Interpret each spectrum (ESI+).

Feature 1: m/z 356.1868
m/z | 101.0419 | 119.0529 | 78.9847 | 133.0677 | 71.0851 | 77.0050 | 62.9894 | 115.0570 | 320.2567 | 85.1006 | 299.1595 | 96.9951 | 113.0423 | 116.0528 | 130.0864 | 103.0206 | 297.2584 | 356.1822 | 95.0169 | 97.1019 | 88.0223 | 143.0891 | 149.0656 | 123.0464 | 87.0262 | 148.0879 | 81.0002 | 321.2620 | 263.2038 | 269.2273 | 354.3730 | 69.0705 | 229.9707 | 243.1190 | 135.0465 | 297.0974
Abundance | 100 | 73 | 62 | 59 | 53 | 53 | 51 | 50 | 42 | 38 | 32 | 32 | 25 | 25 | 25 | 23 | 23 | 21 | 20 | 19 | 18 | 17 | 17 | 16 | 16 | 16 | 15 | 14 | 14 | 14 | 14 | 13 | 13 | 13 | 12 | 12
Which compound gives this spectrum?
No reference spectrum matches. Formula: undetermined. Fragments with one fitting formula: 97.1019 C7H13+, 85.1006 C6H13+, 71.0851 C5H11+, 69.0705 C5H9+. Observed at 40.3 min.

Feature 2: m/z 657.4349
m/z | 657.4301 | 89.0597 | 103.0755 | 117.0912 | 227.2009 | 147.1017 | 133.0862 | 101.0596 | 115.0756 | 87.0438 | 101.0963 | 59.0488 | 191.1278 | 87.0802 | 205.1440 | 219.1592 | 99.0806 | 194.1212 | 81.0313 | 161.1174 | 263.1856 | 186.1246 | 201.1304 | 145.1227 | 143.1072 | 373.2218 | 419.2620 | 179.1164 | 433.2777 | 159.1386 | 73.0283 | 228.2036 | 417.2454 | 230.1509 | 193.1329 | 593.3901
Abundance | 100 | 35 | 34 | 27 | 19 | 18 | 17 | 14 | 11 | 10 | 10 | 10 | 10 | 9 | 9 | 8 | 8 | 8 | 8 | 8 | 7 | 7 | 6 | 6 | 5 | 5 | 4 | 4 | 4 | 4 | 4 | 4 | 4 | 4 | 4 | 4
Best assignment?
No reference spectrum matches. Formula: undetermined. Fragments with one fitting formula: 159.1386 C9H19O2+, 143.1072 C8H15O2+, 89.0597 C4H9O2+, 87.0438 C4H7O2+, 73.0283 C3H5O2+, 59.0488 C3H7O+. Observed at 40.9 min.

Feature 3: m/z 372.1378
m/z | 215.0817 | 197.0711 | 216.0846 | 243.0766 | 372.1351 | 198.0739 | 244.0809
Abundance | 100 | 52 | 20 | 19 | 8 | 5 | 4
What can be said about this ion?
[M+H]+ of C22H17N3O3; a weak lead is COc1ccc2[nH]cc(C(=O)c3nccc4c3[nH]c3ccc(OC)cc34)c2c1 or something close to it. Class: Harmala alkaloids. Observed at 40.3 min.
Peak assignments: 372.1351 C22H18N3O3+ (precursor) | 243.0766 C13H11N2O3+ | 215.0817 C12H11N2O2+ | 197.0711 C12H9N2O+
Possible structures for C22H17N3O3 [M+H]+ (probability): COc1ccc2[nH]cc(C(=O)c3nccc4c3[nH]c3ccc(OC)cc34)c2c1 (0.41) | Trigonostemine B, COc1ccc2c(C(=O)c3nccc4c3[nH]c3cc(OC)ccc34)c[nH]c2c1 (0.10) | other (0.49)

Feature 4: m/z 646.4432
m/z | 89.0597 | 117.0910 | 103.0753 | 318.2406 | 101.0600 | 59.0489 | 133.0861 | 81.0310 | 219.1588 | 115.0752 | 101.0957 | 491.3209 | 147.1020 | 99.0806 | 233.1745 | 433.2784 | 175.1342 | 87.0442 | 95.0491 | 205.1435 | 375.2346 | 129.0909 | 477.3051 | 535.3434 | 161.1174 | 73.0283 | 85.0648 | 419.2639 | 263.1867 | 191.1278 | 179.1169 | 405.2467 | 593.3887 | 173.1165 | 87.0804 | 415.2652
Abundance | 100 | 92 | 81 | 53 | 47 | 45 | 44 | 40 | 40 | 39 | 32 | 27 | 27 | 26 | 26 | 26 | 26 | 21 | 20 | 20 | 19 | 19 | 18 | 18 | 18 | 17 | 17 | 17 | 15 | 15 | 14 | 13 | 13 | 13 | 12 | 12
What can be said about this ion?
Tentative composition C30H64NO13+. This spectrum alone may not be enough to confirm it. Observed at 40.4 min.
Peak assignments: 593.3887 C30H57O11+ | 263.1867 C13H27O5+ | 233.1745 C12H25O4+ | 219.1588 C11H23O4+ | 205.1435 C10H21O4+ | 191.1278 C9H19O4+ | 175.1342 C9H19O3+ | 173.1165 C9H17O3+ | 161.1174 C8H17O3+ | 147.1020 C7H15O3+ | 133.0861 C6H13O3+ | 129.0909 C7H13O2+ | 117.0910 C6H13O2+ | 115.0752 C6H11O2+ | 103.0753 C5H11O2+ | 101.0957 C6H13O+ | 101.0600 C5H9O2+ | 99.0806 C6H11O+ | 95.0491 C6H7O+ | 89.0597 C4H9O2+ | 87.0804 C5H11O+ | 87.0442 C4H7O2+ | 85.0648 C5H9O+ | 73.0283 C3H5O2+ | 59.0489 C3H7O+
Possible structures for C30H60O13 [M+NH4]+ (probability): CCCCCCCC(=O)OCCOCCOCCOCCOCCOCCOCCOCCOCCOCCOCCO (0.32) | CCCCC(CC)C(=O)OCCOCCOCCOCCOCCOCCOCCOCCOCCOCCOCCO (0.03) | other (0.65)

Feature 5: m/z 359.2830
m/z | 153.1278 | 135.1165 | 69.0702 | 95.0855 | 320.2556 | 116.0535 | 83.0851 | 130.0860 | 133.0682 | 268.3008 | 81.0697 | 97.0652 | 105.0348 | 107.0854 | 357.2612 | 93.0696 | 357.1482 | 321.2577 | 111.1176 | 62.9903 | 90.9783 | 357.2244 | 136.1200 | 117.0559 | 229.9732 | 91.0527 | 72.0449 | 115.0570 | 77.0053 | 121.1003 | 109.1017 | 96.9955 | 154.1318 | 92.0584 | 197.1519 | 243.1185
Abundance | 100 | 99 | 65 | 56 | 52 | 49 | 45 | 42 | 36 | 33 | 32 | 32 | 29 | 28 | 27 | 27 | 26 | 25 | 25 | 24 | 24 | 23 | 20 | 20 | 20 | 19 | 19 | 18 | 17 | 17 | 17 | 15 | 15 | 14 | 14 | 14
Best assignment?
Tentative composition C20H39O5+. Observed at 40.5 min.
Peak assignments: 153.1278 C10H17O+ | 135.1165 C10H15+ | 121.1003 C9H13+ | 111.1176 C8H15+ | 109.1017 C8H13+ | 107.0854 C8H11+ | 97.0652 C6H9O+ | 95.0855 C7H11+ | 93.0696 C7H9+ | 83.0851 C6H11+ | 81.0697 C6H9+ | 69.0702 C5H9+

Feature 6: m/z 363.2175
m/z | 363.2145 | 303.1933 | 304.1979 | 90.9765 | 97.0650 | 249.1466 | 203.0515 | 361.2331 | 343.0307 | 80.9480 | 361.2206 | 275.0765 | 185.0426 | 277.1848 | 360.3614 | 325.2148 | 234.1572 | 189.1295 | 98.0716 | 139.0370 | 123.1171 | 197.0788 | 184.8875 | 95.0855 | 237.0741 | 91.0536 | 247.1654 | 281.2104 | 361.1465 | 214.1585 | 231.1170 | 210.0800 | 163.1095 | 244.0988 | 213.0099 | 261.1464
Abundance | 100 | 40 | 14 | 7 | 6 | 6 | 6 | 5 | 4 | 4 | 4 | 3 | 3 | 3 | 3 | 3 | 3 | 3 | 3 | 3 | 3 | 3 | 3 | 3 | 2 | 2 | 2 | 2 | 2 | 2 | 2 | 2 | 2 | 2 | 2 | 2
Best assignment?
Tentative composition C19H32NaO5+. Observed at 41.1 min.
Peak assignments: 363.2145 C19H32NaO5+ (precursor) | 303.1933 C17H28NaO3+ | 261.1464 C14H22NaO3+ | 249.1466 C13H22NaO3+ | 247.1654 C14H24NaO2+ | 237.0741 C10H14NaO5+ | 197.0788 C8H14NaO4+ | 185.0426 C6H10NaO5+ | 163.1095 C9H16NaO+ | 139.0370 C5H8NaO3+ | 123.1171 C9H15+ | 97.0650 C6H9O+ | 95.0855 C7H11+ | 91.0536 C7H7+

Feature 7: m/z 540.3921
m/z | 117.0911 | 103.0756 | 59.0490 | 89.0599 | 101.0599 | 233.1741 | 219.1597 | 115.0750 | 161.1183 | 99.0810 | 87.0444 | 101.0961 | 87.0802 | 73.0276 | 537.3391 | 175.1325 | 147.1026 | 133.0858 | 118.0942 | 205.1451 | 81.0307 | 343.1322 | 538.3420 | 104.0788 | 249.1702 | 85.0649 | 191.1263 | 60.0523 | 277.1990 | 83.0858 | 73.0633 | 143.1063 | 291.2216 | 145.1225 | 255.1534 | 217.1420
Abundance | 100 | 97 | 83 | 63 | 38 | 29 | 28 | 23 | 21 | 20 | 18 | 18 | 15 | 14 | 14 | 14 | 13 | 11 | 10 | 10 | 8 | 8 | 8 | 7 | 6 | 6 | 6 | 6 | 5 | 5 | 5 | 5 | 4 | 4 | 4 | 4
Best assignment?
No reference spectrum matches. Formula candidates: C30H54NO7+ (score 0.35, explains 93%). Fragments with one fitting formula: 99.0810 C6H11O+, 89.0599 C4H9O2+, 87.0444 C4H7O2+, 83.0858 C6H11+, 73.0276 C3H5O2+, 59.0490 C3H7O+. Observed at 40.7 min.

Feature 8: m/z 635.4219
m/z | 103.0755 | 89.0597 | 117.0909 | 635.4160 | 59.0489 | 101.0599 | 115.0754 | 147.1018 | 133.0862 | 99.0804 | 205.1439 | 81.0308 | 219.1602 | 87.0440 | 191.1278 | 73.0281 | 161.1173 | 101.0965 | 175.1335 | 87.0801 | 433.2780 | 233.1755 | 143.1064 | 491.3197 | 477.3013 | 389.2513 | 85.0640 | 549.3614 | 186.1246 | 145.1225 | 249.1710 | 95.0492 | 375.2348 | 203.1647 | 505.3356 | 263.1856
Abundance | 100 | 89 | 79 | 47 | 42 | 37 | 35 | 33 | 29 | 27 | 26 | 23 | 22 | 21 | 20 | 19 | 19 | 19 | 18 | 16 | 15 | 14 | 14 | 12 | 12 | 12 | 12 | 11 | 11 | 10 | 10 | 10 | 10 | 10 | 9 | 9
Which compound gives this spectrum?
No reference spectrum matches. Formula candidates: C36H59O9+ (score 0.27, explains 96%). Fragments with one fitting formula: 89.0597 C4H9O2+, 87.0440 C4H7O2+, 73.0281 C3H5O2+, 59.0489 C3H7O+. Observed at 40.9 min.

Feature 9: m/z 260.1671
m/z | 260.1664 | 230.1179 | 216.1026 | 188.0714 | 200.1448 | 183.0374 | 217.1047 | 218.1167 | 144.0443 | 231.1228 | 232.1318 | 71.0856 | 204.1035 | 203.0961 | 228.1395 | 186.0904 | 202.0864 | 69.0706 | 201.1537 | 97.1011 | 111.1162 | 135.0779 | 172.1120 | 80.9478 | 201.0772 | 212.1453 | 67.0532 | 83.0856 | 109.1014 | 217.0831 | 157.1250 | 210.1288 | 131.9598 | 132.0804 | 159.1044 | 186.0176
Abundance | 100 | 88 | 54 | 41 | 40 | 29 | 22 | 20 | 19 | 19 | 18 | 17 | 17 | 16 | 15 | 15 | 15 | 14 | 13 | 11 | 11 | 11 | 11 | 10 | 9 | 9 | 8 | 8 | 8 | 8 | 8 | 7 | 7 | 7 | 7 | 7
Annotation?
Likely formula C16H21NO2 ([M+H]+, ion C16H22NO2+). Observed at 40.9 min.
Peak assignments: 260.1664 C16H22NO2+ (precursor) | 232.1318 C14H18NO2+ | 230.1179 C14H16NO2+ | 228.1395 C15H18NO+ | 218.1167 C13H16NO2+ | 216.1026 C13H14NO2+ | 210.1288 C15H16N+ | 204.1035 C12H14NO2+ | 202.0864 C12H12NO2+ | 200.1448 C14H18N+ | 188.0714 C11H10NO2+ | 186.0904 C12H12NO+ | 172.1120 C12H14N+ | 144.0443 C9H6NO+ | 132.0804 C9H10N+ | 111.1162 C8H15+ | 109.1014 C8H13+ | 97.1011 C7H13+ | 83.0856 C6H11+ | 71.0856 C5H11+ | 69.0706 C5H9+ | 67.0532 C5H7+

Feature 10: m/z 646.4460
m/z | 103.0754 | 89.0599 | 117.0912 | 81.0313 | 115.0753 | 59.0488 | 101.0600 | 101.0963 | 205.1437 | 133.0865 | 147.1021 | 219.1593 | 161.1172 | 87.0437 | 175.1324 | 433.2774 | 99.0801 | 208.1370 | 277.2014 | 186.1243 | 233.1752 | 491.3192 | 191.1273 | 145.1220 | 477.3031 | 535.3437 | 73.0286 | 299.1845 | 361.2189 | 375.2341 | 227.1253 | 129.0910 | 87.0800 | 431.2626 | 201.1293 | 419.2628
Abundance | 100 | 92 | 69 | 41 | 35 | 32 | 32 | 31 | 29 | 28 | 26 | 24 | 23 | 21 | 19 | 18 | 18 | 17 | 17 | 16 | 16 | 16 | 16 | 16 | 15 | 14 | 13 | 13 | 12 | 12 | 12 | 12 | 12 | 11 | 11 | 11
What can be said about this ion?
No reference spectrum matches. Formula: undetermined. Fragments with one fitting formula: 147.1021 C7H15O3+, 133.0865 C6H13O3+, 89.0599 C4H9O2+, 87.0437 C4H7O2+, 73.0286 C3H5O2+, 59.0488 C3H7O+. Observed at 40.9 min.

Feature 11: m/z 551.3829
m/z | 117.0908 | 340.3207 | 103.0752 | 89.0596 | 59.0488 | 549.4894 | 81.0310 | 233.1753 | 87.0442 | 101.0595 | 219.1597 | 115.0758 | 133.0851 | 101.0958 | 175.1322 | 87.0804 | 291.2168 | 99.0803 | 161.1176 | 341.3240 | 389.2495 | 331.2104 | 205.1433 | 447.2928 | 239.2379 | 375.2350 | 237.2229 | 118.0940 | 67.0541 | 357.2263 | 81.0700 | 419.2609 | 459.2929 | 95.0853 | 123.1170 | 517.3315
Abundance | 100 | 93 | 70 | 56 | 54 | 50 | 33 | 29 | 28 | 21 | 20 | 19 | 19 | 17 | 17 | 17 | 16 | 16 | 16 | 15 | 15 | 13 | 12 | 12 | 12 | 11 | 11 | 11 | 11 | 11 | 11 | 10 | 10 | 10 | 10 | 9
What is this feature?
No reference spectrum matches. Formula: undetermined. Fragments with one fitting formula: 123.1170 C9H15+, 95.0853 C7H11+, 89.0596 C4H9O2+, 87.0442 C4H7O2+, 81.0700 C6H9+, 67.0541 C5H7+, 59.0488 C3H7O+. Observed at 40.6 min.

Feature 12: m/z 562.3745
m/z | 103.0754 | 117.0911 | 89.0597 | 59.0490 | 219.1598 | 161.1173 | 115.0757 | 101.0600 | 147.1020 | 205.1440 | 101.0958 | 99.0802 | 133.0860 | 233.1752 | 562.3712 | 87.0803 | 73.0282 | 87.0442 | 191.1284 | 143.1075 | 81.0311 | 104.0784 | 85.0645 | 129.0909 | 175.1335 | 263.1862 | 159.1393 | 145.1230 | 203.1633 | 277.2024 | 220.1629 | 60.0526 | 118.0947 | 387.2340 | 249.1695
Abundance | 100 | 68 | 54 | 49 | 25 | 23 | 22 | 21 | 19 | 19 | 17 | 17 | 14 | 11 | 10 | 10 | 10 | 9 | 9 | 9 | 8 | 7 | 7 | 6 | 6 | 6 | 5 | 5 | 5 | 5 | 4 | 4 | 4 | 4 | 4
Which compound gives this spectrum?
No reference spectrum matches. Formula: undetermined. Fragments with one fitting formula: 145.1230 C8H17O2+, 143.1075 C8H15O2+, 89.0597 C4H9O2+, 87.0442 C4H7O2+, 73.0282 C3H5O2+, 59.0490 C3H7O+. Observed at 40.5 min.

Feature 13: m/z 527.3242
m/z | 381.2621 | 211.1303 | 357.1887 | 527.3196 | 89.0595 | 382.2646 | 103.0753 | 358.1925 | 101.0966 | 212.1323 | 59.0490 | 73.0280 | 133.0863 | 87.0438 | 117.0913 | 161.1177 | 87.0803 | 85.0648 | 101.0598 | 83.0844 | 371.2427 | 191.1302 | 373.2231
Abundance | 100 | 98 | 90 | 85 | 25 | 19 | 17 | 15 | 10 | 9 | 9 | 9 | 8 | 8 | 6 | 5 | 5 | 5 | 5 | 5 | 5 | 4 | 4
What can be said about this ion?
[M+Na]+ of C26H48O9; probably Rha-C10-C10, CCCCCCCC(CC(=O)O)OC(=O)CC(CCCCCCC)OC1OC(C)C(O)C(O)C1O or a near isomer. Class: Fatty Acyls. Observed at 40.4 min.
Peak assignments: 527.3196 C26H48NaO9+ (precursor) | 381.2621 C20H38NaO5+ | 373.2231 C19H33O7+ | 211.1303 C10H20NaO3+ | 161.1177 C8H17O3+ | 133.0863 C6H13O3+ | 117.0913 C6H13O2+ | 103.0753 C5H11O2+ | 101.0966 C6H13O+ | 101.0598 C5H9O2+ | 89.0595 C4H9O2+ | 87.0803 C5H11O+ | 87.0438 C4H7O2+ | 85.0648 C5H9O+ | 83.0844 C6H11+ | 73.0280 C3H5O2+ | 59.0490 C3H7O+
Possible structures for C26H48O9 [M+Na]+ (probability): Rha-C10-C10, CCCCCCCC(CC(=O)O)OC(=O)CC(CCCCCCC)OC1OC(C)C(O)C(O)C1O (0.30) | other (0.70)

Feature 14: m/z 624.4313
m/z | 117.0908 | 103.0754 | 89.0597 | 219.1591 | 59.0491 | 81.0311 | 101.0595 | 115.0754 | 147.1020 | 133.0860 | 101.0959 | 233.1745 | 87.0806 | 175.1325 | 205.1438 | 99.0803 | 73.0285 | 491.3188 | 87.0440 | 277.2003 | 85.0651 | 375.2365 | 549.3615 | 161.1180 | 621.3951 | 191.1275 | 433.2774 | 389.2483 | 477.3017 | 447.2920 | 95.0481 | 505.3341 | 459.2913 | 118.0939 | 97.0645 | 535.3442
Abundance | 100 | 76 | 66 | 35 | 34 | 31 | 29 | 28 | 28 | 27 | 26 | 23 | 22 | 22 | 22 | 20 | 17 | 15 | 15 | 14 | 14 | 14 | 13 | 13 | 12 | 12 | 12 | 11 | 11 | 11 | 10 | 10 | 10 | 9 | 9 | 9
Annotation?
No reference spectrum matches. Formula candidates: C33H58N3O8+ (score 0.08, explains 100%). Fragments with one fitting formula: 161.1180 C8H17O3+, 89.0597 C4H9O2+, 87.0440 C4H7O2+, 73.0285 C3H5O2+, 59.0491 C3H7O+. Observed at 41.0 min.

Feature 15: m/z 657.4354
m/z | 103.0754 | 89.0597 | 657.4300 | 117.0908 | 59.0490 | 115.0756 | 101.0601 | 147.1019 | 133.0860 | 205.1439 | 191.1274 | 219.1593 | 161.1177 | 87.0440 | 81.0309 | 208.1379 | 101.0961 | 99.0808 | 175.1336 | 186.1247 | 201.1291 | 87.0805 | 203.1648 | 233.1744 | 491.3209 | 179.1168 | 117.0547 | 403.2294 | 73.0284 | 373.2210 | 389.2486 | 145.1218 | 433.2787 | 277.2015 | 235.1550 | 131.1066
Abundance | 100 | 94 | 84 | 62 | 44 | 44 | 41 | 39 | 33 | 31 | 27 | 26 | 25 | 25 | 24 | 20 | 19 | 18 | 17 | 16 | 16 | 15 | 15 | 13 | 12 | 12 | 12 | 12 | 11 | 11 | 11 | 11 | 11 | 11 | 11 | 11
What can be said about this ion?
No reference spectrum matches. Formula: undetermined. Fragments with one fitting formula: 117.0547 C5H9O3+, 89.0597 C4H9O2+, 87.0440 C4H7O2+, 73.0284 C3H5O2+, 59.0490 C3H7O+. Observed at 40.5 min.

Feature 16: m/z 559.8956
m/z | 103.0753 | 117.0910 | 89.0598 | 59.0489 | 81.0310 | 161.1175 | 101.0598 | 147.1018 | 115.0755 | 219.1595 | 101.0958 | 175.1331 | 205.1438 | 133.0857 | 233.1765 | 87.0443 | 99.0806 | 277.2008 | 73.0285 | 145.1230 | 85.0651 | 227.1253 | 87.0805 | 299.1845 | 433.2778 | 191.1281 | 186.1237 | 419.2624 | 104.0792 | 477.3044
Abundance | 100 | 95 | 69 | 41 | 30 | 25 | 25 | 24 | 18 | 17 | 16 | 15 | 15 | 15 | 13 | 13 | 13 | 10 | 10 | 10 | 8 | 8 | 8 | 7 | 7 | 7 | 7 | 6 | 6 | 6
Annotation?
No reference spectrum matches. Formula: undetermined. Fragments with one fitting formula: 145.1230 C8H17O2+, 89.0598 C4H9O2+, 87.0443 C4H7O2+, 73.0285 C3H5O2+, 59.0489 C3H7O+. Observed at 41.1 min.

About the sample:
Species: Nocardia
Instrument: maXis
Preparation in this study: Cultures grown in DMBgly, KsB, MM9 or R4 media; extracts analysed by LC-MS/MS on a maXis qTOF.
Sample metadata: medium: MM9; strain: IFM0406
Data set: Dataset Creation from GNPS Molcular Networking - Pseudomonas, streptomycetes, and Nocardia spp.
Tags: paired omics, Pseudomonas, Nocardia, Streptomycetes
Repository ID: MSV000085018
